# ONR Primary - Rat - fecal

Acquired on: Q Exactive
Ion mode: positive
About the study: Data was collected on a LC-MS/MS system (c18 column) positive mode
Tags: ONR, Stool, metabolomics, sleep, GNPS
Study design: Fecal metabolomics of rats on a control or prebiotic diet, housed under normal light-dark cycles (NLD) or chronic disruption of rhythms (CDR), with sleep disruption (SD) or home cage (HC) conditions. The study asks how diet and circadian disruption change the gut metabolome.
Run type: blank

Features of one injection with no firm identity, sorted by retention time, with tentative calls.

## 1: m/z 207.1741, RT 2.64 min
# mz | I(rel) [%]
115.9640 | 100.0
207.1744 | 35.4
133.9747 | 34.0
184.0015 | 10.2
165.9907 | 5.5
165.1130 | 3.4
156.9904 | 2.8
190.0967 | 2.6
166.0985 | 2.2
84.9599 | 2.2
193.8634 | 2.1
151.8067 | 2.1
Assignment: Best ion formula, uncertain: C14H23O+. This spectrum alone may not be enough to confirm it. Some main peaks are unassigned, so the spectrum may be mixed.

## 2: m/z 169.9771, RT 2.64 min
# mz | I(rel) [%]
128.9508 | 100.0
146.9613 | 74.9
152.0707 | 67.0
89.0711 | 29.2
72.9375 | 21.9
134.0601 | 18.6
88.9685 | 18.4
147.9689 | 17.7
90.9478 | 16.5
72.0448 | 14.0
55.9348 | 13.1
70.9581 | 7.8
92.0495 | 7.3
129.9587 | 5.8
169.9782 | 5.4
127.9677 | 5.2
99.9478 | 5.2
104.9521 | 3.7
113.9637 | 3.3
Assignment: Reads as inorganic or metal-containing ion.

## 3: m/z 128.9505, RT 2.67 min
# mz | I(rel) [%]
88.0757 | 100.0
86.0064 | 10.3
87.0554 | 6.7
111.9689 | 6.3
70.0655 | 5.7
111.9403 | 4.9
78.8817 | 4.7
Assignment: No confident formula. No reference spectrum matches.

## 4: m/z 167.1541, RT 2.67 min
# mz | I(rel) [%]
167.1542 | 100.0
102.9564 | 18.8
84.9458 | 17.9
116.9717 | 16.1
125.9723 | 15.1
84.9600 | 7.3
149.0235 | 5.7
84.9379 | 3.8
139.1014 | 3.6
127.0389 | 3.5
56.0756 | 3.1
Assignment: Best ion formula, uncertain: C10H19N2+. Another ion of the same compound would help confirm this.

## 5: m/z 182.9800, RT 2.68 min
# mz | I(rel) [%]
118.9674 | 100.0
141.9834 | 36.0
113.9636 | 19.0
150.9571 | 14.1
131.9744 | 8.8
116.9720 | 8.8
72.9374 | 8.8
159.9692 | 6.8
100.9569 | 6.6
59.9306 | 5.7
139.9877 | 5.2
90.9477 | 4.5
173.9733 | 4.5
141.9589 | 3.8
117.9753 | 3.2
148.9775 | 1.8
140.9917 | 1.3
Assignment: Reads as inorganic or metal-containing ion.

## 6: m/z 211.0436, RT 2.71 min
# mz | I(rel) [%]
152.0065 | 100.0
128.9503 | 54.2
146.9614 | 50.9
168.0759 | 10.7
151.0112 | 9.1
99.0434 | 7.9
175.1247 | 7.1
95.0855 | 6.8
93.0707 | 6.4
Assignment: Reads as inorganic or metal-containing ion. A better scan would help confirm this.

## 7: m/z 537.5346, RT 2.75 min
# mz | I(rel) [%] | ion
282.2786 | 100.0 | C18H36NO+
281.2959 | 36.5 | C18H37N2+
299.3058 | 21.1 | C18H39N2O+
283.2830 | 6.5 | 
327.7545 | 5.8 | 
501.4017 | 4.5 | 
337.2026 | 4.4 | 
325.7683 | 4.2 | 
412.3434 | 4.1 | 
354.9417 | 3.9 | 
150.0968 | 3.7 | 
90.9980 | 3.5 | 
120.1202 | 3.5 | 
87.1001 | 3.4 | 
60.9409 | 3.3 | 
53.9044 | 3.1 | 
Assignment: [M+H]+ of C34H68N2O2; a weak lead is N-[2-(hexadecanoylamino)ethyl]hexadecanamide, CCCCCCCCCCCCCCCC(=O)NCCNC(=O)CCCCCCCCCCCCCCC or something close to it. A better scan would help confirm this.
Structure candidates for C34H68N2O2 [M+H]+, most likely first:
- N-[2-(hexadecanoylamino)ethyl]hexadecanamide, CCCCCCCCCCCCCCCC(=O)NCCNC(=O)CCCCCCCCCCCCCCC 52%
- none of these 48%

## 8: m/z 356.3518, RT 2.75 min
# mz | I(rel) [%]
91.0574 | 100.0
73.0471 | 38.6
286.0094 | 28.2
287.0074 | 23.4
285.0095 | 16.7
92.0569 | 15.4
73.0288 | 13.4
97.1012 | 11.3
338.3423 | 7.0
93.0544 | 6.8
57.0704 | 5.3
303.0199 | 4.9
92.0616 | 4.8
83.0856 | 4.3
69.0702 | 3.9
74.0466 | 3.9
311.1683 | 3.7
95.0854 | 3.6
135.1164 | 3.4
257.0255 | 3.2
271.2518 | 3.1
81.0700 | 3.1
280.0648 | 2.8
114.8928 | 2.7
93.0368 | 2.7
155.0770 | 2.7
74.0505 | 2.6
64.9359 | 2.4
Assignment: Best ion formula, uncertain: C22H46NO2+. Some main peaks are unassigned, so the spectrum may be mixed.

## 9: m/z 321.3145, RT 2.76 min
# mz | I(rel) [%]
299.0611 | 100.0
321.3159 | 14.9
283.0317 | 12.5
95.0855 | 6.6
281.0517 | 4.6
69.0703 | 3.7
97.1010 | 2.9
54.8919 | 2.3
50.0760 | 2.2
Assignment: Reads as siloxane background ion.

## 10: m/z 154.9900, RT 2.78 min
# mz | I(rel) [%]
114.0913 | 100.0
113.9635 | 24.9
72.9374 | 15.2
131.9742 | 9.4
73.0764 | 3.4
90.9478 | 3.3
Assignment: Reads as inorganic or metal-containing ion. A better scan would help confirm this.

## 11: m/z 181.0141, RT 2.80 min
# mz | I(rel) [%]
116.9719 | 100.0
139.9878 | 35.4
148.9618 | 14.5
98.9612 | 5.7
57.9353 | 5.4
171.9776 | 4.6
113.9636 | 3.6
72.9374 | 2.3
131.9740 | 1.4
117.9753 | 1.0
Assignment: Reads as inorganic or metal-containing ion.

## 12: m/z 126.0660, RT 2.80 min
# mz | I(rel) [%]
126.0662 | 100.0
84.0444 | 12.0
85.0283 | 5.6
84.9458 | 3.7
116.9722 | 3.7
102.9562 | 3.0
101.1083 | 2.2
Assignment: The ion is C5H8N3O+. A better scan would help confirm this.

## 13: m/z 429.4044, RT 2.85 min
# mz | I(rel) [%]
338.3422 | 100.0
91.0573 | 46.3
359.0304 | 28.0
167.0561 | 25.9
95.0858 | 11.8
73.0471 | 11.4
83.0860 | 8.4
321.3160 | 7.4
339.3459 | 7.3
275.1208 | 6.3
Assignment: Reads as siloxane background ion.

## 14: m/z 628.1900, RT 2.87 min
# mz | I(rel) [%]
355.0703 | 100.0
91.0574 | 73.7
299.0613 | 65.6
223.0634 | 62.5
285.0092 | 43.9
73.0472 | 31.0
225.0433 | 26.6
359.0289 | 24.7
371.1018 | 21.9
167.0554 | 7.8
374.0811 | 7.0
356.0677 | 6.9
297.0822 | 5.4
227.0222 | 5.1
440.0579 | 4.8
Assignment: Reads as siloxane background ion.

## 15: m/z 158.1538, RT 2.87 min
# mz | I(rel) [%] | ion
158.1540 | 100.0 | C9H20NO+ (precursor)
102.0913 | 39.6 | C5H12NO+ (C4H8 lost)
117.9594 | 19.2 | 
135.9701 | 5.6 | 
57.0703 | 4.8 | C4H9+
76.9330 | 3.8 | 
Assignment: Ion C9H20NO+, likely [M+H]+ of C9H19NO; structure open.
Structure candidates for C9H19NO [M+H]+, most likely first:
- N,N-dibutylformamide, CCCCN(C=O)CCCC 30%
- N-tert-butyl-2,2-dimethylpropanamide, CC(C)(C)NC(=O)C(C)(C)C 6%
- none of these 64%

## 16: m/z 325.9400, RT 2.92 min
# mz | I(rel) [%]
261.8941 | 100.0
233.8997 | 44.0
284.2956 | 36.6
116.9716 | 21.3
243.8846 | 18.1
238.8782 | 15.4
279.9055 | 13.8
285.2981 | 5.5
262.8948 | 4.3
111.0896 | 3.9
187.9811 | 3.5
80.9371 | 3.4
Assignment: Reads as inorganic or metal-containing ion.

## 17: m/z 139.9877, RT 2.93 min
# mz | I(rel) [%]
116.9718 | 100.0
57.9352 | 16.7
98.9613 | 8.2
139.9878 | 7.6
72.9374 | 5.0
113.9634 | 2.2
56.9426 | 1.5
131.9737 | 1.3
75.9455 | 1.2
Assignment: Reads as inorganic or metal-containing ion.

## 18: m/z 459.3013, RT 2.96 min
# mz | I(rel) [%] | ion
347.1773 | 100.0 | C20H28O3P+
235.0523 | 64.6 | C12H12O3P+
291.1140 | 61.6 | C16H20O3P+
57.0704 | 28.2 | C4H9+
403.2376 | 14.1 | 
348.1799 | 6.6 | 
455.7572 | 4.6 | 
409.8357 | 4.2 | 
124.9393 | 4.1 | 
387.8616 | 3.9 | 
Assignment: Ion C28H44O3P+, likely [M+H]+ of C28H43O3P; structure open.
Structure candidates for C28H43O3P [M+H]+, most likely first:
- bis(2,4-ditert-butylphenyl) hydrogen phosphite, CC(C)(C)c1ccc(OP(O)Oc2ccc(C(C)(C)C)cc2C(C)(C)C)c(C(C)(C)C)c1 30%
- bis(3,5-ditert-butylphenyl) hydrogen phosphite, CC(C)(C)c1cc(OP(O)Oc2cc(C(C)(C)C)cc(C(C)(C)C)c2)cc(C(C)(C)C)c1 3%
- bis(3,4-ditert-butylphenyl) hydrogen phosphite, CC(C)(C)c1ccc(OP(O)Oc2ccc(C(C)(C)C)c(C(C)(C)C)c2)cc1C(C)(C)C 3%
- none of these 64%

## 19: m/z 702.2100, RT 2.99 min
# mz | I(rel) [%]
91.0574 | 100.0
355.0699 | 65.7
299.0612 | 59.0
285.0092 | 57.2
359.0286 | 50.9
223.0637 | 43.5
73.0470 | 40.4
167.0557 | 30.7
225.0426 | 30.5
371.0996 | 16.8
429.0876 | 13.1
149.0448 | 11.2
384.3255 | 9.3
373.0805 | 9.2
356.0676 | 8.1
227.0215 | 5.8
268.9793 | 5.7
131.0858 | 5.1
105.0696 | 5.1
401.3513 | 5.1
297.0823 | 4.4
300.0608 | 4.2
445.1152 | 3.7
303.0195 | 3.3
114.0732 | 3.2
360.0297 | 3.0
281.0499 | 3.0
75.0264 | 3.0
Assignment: Reads as siloxane background ion.
